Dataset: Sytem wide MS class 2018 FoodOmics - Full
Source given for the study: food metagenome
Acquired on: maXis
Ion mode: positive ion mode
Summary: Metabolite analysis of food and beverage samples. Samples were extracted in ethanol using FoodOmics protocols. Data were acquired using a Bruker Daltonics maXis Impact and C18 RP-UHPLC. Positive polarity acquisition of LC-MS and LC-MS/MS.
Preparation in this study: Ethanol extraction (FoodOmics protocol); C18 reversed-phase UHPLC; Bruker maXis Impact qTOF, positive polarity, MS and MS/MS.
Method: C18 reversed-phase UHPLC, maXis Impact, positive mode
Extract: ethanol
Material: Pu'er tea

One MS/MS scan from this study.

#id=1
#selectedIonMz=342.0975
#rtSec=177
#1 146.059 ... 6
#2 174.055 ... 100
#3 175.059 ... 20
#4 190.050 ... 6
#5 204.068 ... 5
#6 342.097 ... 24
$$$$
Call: Formula candidates: C18H16NO6+ 0.86; C13H21NNaO6S+ 0.08. The first would be C18H15NO6 as [M+H]+. If C18H16NO6+: peaks explained: 190.050 C10H8NO3+, 174.055 C10H8NO2+, 146.059 C9H8NO+. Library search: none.
